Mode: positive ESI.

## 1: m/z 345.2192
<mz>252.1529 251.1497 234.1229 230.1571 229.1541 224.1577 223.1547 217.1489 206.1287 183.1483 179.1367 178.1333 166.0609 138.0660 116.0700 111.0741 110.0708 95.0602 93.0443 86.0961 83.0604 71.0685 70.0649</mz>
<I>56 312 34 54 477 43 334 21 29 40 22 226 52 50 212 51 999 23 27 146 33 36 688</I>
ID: Fragments with one fitting formula: 116.0700 C5H10NO2+, 86.0961 C5H12N+, 70.0649 C4H8N+. Often a marker: 70.0649 (proline immonium); isomers are possible. Formula: undetermined. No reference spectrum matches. RT = 6.1 min

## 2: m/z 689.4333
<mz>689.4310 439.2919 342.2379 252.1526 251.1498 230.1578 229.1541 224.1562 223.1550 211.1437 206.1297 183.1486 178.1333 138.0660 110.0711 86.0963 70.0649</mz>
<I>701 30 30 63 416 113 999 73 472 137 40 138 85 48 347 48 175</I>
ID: Tentatively CC(C)CC(NC(=O)C1CCCN1C(=O)C(CC(C)C)NC(=O)C1CCCN1C(=O)C(CC(C)C)NC(=O)C(N)Cc1cnc[nH]1)C(=O)O or a related isomer (C34H56N8O7, [M+H]+). RT = 6.1 min.
Fragment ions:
- 70.0649 C4H8N+
- 86.0963 C5H12N+
- 110.0711 C5H8N3+
- 138.0660 C6H8N3O+
- 178.1333 C10H16N3+
- 183.1486 C10H19N2O+
- 211.1437 C11H19N2O2+
- 229.1541 C11H21N2O3+
- 689.4310 precursor
Possible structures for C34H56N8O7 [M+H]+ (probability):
- 0.31 CC(C)CC(NC(=O)C1CCCN1C(=O)C(CC(C)C)NC(=O)C1CCCN1C(=O)C(CC(C)C)NC(=O)C(N)Cc1cnc[nH]1)C(=O)O
- 0.04 CC(C)CC(N)C(=O)NC(Cc1cnc[nH]1)C(=O)NC(CC(C)C)C(=O)N1CCCC1C(=O)NC(CC(C)C)C(=O)N1CCCC1C(=O)O
- 0.65 none of these

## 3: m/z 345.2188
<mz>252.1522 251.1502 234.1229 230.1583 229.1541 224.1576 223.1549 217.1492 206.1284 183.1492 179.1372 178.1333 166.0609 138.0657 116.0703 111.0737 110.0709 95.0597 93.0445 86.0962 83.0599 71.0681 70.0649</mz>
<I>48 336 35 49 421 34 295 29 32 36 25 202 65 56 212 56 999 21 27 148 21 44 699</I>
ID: Fragments with one fitting formula: 116.0703 C5H10NO2+, 86.0962 C5H12N+, 70.0649 C4H8N+. Often a marker: 70.0649 (proline immonium); isomers are possible. Formula: undetermined. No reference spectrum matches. RT = 6.1 min

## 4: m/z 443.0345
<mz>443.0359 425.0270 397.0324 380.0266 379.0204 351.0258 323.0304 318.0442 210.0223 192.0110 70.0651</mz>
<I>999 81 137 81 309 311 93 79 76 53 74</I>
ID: Neutral losses: CH2O2 + H2O to 379.0204. Fragments with one fitting formula: 70.0651 C4H8N+. Often a marker: 70.0651 (proline immonium); isomers are possible. Formula candidates: C20H15N2O6S2+ 0.23. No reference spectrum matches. RT = 6.1 min

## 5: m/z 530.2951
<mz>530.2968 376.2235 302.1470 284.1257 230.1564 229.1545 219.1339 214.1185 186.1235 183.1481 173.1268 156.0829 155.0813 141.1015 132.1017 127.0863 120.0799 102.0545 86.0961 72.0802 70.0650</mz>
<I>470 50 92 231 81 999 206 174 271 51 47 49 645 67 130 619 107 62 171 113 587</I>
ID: Tentatively CCC(C)C(NC(=O)C1CCCN1C(=O)C(Cc1ccccc1)NC(=O)C1CCCN1C(=O)CN)C(=O)O or a related isomer (C27H39N5O6, [M+H]+). RT = 6.1 min.
Fragment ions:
- 70.0650 C4H8N+
- 72.0802 C4H10N+
- 86.0961 C5H12N+
- 102.0545 C4H8NO2+
- 120.0799 C8H10N+
- 127.0863 C6H11N2O+
- 132.1017 C6H14NO2+
- 141.1015 C7H13N2O+
- 155.0813 C7H11N2O2+
- 183.1481 C10H19N2O+
- 186.1235 C8H16N3O2+
- 214.1185 C9H16N3O3+
- 219.1339 C9H19N2O4+
- 229.1545 C11H21N2O3+
- 376.2235 C20H30N3O4+
- 530.2968 precursor
Possible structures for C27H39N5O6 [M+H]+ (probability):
- 0.41 CCC(C)C(NC(=O)C1CCCN1C(=O)C(Cc1ccccc1)NC(=O)C1CCCN1C(=O)CN)C(=O)O
- 0.18 CC(C)CC(NC(=O)C1CCCN1C(=O)C(Cc1ccccc1)NC(=O)C1CCCN1C(=O)CN)C(=O)O
- 0.41 none of these

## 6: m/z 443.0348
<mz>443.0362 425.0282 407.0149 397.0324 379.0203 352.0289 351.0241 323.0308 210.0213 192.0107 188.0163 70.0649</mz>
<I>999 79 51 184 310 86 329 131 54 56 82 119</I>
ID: Neutral losses: 2 H2O to 407.0149, CH2O2 + H2O to 379.0203. Fragments with one fitting formula: 70.0649 C4H8N+. Often a marker: 70.0649 (proline immonium); isomers are possible. Formula: undetermined. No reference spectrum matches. RT = 6.1 min

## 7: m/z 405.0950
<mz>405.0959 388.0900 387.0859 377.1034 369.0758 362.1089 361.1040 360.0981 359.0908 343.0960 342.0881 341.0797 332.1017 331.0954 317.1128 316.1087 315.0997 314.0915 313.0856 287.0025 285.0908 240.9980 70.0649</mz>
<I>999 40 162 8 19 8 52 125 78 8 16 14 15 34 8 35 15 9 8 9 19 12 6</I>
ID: Likely formula C23H16O7 ([M+H]+, ion C23H17O7+). RT = 6.1 min.
Fragment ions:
- 285.0908 C20H13O2+
- 313.0856 C21H13O3+ loss of C2H4O4
- 315.0997 C21H15O3+ loss of C2H2O4
- 316.1087 C21H16O3+•
- 331.0954 C21H15O4+ loss of C2H2O3
- 341.0797 C22H13O4+ loss of CH2O2 + H2O
- 343.0960 C22H15O4+ loss of CH2O3
- 359.0908 C22H15O5+ loss of CH2O2
- 360.0981 C22H16O5+•
- 369.0758 C23H13O5+ loss of 2 H2O
- 377.1034 C22H17O6+ loss of CO
- 387.0859 C23H15O6+ loss of H2O
- 405.0959 precursor
Possible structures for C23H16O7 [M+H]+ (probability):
- 0.08 Cc1c(O)c(C)c(C(=O)O)c2c1Oc1cc(O)ccc1C21OC(=O)c2ccccc21
- 0.04 Cc1c(O)ccc2c1Oc1c(ccc(O)c1C)C21OC(=O)c2c(C(=O)O)cccc21
- 0.03 Cc1c(C)c2c(c(C(=O)O)c1O)Oc1cc(O)ccc1C21OC(=O)c2ccccc21
- 0.85 none of these

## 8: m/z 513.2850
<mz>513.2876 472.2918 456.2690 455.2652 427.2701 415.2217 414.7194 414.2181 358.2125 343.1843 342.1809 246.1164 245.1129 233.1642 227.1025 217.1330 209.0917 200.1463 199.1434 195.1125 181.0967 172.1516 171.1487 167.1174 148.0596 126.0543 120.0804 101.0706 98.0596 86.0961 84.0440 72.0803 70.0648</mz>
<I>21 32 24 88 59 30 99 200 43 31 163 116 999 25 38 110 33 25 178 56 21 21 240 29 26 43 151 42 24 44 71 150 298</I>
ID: Fragments with one fitting formula: 120.0804 C8H10N+, 84.0440 C4H6NO+, 72.0803 C4H10N+, 70.0648 C4H8N+. Often a marker: 120.0804 (phenylalanine immonium), 70.0648 (proline immonium); isomers are possible. Formula: undetermined. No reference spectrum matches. RT = 6.2 min

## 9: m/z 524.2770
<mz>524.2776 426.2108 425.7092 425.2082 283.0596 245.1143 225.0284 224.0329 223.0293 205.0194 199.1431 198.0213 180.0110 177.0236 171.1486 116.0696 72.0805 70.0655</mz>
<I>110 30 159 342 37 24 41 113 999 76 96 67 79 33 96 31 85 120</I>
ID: Fragments with one fitting formula: 72.0805 C4H10N+, 70.0655 C4H8N+. Formula: undetermined. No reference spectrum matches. RT = 6.2 min

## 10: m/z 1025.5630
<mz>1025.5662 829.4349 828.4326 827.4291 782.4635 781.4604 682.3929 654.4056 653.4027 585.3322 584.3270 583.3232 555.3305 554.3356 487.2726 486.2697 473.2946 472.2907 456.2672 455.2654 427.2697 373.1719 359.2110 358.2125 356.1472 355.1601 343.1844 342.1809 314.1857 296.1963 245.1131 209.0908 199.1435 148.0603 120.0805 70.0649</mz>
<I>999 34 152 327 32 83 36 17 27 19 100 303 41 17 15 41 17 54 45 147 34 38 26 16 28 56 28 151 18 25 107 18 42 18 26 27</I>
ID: Fragments with one fitting formula: 120.0805 C8H10N+, 70.0649 C4H8N+. Formula: undetermined. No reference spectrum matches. RT = 6.2 min

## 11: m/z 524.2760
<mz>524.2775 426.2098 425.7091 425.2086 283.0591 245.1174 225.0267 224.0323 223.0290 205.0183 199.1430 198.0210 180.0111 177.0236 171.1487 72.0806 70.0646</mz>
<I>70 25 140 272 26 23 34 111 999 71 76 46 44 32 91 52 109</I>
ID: Fragments with one fitting formula: 72.0806 C4H10N+, 70.0646 C4H8N+. Formula: undetermined. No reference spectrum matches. RT = 6.2 min

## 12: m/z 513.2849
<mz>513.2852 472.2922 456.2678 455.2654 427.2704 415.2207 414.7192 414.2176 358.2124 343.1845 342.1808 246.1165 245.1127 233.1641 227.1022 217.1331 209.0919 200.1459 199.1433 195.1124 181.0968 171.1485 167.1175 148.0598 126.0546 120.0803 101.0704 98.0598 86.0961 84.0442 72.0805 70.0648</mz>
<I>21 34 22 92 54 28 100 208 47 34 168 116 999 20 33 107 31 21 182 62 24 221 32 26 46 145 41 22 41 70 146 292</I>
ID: Fragments with one fitting formula: 120.0803 C8H10N+, 84.0442 C4H6NO+, 72.0805 C4H10N+, 70.0648 C4H8N+. Often a marker: 70.0648 (proline immonium); isomers are possible. Formula: undetermined. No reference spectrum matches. RT = 6.2 min

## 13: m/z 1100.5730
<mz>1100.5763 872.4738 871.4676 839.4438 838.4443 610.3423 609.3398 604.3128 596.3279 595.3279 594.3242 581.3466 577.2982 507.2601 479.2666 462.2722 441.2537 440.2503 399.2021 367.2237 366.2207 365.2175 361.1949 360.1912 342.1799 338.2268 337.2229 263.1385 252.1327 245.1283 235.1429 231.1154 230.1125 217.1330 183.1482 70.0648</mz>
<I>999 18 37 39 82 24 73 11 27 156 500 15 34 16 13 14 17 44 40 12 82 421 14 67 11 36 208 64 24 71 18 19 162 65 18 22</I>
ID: The ion is C55H78N11O13+. Likely class: Carboxylic acids and derivatives. RT = 6.3 min.
Fragment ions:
- 70.0648 C4H8N+
- 217.1330 C13H17N2O+
- 230.1125 C9H16N3O4+
- 245.1283 C14H17N2O2+
- 263.1385 C14H19N2O3+
- 1100.5763 precursor

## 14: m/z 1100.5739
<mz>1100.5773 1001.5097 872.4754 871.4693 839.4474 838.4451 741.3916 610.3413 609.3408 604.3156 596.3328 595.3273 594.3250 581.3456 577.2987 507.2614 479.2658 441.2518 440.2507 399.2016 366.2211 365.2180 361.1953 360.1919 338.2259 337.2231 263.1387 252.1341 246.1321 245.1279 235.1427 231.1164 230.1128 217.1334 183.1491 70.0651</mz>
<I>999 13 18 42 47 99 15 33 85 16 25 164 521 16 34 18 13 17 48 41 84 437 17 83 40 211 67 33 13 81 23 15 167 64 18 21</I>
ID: The ion is C55H78N11O13+. Likely class: Carboxylic acids and derivatives. RT = 6.3 min.
Fragment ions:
- 70.0651 C4H8N+
- 217.1334 C13H17N2O+
- 235.1427 C13H19N2O2+
- 245.1279 C14H17N2O2+
- 252.1341 C12H18N3O3+
- 263.1387 C14H19N2O3+
- 1100.5773 precursor

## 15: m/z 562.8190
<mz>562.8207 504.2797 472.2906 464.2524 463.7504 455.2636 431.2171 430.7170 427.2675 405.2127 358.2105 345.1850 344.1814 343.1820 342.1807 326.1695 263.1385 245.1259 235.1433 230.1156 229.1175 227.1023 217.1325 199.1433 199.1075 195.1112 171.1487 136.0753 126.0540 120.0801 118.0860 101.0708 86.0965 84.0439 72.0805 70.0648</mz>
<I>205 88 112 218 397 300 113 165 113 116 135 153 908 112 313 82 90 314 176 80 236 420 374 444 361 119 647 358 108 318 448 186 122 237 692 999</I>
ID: Fragments with one fitting formula: 120.0801 C8H10N+, 118.0860 C5H12NO2+, 101.0708 C4H9N2O+, 86.0965 C5H12N+, 84.0439 C4H6NO+, 72.0805 C4H10N+, 70.0648 C4H8N+. Often a marker: 120.0801 (phenylalanine immonium), 84.0439 (glutamate or glutamine fragment), 70.0648 (proline immonium); isomers are possible. Formula: undetermined. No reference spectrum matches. RT = 6.3 min

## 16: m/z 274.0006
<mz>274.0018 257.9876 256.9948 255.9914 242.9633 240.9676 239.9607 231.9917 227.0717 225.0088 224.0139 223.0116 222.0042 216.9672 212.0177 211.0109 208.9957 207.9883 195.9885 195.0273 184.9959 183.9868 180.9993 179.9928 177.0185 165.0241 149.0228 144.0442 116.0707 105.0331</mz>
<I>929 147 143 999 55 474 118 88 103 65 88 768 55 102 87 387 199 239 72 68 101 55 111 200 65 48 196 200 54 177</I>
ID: Likely formula C10H11NO2S3 ([M+H]+, ion C10H12NO2S3+). RT = 6.4 min.
Fragment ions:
- 105.0331 C7H5O+
- 144.0442 C9H6NO+
- 179.9928 C8H6NS2+ loss of C2H6O2S
- 183.9868 C7H6NOS2+ loss of C3H6OS
- 184.9959 C7H7NOS2+•
- 195.9885 C8H6NOS2+ loss of C2H6OS
- 207.9883 C9H6NOS2+ loss of CH6OS
- 208.9957 C9H7NOS2+•
- 211.0109 C9H9NOS2+•
- 216.9672 C7H7NOS3+•
- 222.0042 C10H8NOS2+ loss of H4OS
- 223.0116 C10H9NOS2+•
- 231.9917 C8H10NOS3+ loss of C2H2O
- 239.9607 C9H6NOS3+ loss of CH6O
- 240.9676 C9H7NOS3+•
- 255.9914 C10H10NOS3+ loss of H2O
- 274.0018 precursor

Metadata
Species: Burkholderia cenocepacia
Acquired on: impact II
Method: positive mode, impact II
Genotype: wild type
Strain: J2315
Extract: C18 SPE
Medium: M9 minimal medium
Study: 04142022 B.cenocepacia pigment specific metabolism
